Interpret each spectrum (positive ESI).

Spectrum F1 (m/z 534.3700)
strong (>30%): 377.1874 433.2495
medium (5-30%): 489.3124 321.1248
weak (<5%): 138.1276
Neutral losses: C2H7N to 489.3124. Tentative formulas, best first: C31H53NO4P+ (100% of fragment height). Elutes at 1985 s.

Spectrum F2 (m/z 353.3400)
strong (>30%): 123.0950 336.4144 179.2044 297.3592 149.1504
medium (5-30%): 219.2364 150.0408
Composition C23H45O2+; not identified further. This scan alone may not settle the call. Much of the strong signal is not assigned to this ion. Elutes at 1629 s.

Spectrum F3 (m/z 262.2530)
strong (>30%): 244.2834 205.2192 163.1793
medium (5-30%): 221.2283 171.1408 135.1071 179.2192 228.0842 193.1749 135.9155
Best ion formula, uncertain: C18H32N+. This scan alone may not settle the call. Much of the strong signal is not assigned to this ion. Elutes at 1983 s.

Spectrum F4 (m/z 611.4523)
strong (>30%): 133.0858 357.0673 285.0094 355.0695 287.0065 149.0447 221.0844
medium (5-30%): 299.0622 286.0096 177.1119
No confident match or formula. Elutes at 1717 s.

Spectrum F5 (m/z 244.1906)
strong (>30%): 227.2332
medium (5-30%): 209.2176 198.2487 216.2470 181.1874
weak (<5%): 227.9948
Composition C13H26NO3+; not identified further. This scan alone may not settle the call. Much of the strong signal is not assigned to this ion. Elutes at 1667 s.

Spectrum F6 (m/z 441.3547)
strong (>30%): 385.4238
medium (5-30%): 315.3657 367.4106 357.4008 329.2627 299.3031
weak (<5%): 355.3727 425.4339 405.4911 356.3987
Best ion formula, uncertain: C24H50NaO5+. This ion alone may not settle the call. Much of the strong signal is not assigned to this ion. Elutes at 2083 s.

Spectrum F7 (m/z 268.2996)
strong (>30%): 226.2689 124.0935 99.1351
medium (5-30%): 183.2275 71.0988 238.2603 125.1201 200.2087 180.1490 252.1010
Best ion formula, uncertain: C18H38N+. Much of the strong signal is not assigned to this ion. Elutes at 1636 s.

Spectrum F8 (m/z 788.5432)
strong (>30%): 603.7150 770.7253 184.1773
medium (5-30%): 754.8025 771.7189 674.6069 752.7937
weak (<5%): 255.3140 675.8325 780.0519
Best ion formula, uncertain: C42H79NO10P+. Much of the strong signal is not assigned to this ion. Elutes at 1971 s.

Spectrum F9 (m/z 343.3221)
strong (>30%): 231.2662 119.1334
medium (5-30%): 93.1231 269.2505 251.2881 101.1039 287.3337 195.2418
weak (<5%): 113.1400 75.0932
Best ion formula, uncertain: C21H43O3+. This scan alone may not settle the call. Elutes at 1851 s.

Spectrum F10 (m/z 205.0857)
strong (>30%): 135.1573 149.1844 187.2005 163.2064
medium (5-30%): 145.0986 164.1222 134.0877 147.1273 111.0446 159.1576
Composition C12H13O3+; not identified further. This scan alone may not settle the call. Much of the strong signal is not assigned to this ion. Elutes at 1802 s.

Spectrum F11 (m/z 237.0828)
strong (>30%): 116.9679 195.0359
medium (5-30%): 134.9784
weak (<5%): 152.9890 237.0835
Reads as calcium adduct ion (CaC8H21O3S+). Elutes at 1801 s.

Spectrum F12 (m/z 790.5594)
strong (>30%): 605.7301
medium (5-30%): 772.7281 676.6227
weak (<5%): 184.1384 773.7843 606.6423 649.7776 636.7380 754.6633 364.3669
Best ion formula, uncertain: C40H81NNaO12+. This ion alone may not settle the call. Much of the strong signal is not assigned to this ion. Elutes at 1918 s.

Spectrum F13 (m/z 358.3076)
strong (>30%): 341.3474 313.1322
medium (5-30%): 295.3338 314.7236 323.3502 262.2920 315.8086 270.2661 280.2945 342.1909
Best ion formula, uncertain: C22H41NNaO+. This ion alone may not settle the call. Elutes at 2015 s.

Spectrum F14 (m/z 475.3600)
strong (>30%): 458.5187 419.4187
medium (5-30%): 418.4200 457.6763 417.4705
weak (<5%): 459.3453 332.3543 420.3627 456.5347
Best ion formula, uncertain: C29H48NO4+. The selected precursor is its M+1 isotope peak. Elutes at 1833 s.

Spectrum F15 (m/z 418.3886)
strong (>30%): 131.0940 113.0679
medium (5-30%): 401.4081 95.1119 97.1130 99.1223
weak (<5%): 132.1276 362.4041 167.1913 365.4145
Best ion formula, uncertain: C24H52NO4+. Elutes at 1924 s.

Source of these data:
Source: Homo sapiens
Mass spectrometer: LTQ Orbitrap Velos
This injection: material: primary human airway epithelial cells; method: lipidomics LC-MS/MS positive mode, HSS T3 column, LTQ Orbitrap Velos; treatment: icMERS-CoV infection; time: 48 h
Title: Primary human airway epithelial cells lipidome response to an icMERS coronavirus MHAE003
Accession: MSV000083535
